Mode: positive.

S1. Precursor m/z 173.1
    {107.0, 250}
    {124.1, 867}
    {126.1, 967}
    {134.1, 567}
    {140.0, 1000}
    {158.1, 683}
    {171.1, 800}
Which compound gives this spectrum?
Ion formula probably C11H9O2+. RT 6.3 min.

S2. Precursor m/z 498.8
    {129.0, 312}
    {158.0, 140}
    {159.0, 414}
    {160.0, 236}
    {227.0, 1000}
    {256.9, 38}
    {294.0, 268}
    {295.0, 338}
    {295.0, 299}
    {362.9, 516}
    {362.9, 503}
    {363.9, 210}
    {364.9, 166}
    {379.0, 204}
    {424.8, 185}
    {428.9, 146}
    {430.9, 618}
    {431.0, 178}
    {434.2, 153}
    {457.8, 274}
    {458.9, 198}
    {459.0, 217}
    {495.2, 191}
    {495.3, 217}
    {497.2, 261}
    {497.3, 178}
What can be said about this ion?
Likely inorganic or metal-containing ion. RT 8.8 min.

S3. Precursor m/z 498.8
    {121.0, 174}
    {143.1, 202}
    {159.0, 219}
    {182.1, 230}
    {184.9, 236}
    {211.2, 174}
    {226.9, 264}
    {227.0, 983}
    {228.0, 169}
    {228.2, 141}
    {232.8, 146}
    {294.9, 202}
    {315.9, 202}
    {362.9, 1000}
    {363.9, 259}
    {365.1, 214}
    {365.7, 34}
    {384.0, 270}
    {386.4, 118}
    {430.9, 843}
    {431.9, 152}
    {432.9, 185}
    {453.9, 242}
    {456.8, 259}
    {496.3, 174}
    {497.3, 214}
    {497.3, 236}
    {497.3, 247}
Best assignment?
Likely inorganic or metal-containing ion. RT 9.1 min.

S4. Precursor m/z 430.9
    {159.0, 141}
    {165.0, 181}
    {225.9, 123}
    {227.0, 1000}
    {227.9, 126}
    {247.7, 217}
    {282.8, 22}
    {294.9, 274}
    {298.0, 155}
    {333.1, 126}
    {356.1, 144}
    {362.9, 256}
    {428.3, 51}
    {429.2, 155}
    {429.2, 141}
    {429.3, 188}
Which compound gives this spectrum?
Likely inorganic or metal-containing ion. RT 9.1 min.

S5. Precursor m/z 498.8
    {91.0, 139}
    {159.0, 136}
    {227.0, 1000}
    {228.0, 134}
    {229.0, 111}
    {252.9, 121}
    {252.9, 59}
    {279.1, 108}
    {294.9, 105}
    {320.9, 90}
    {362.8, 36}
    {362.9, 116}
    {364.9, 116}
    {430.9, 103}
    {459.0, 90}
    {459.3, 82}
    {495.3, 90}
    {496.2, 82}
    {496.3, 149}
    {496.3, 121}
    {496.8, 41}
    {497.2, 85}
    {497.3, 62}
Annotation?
Likely inorganic or metal-containing ion. RT 9.4 min.

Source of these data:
Organism or sample type: Homo sapiens
Mass spectrometer: maXis
Sample metadata: material: skin swab
Study: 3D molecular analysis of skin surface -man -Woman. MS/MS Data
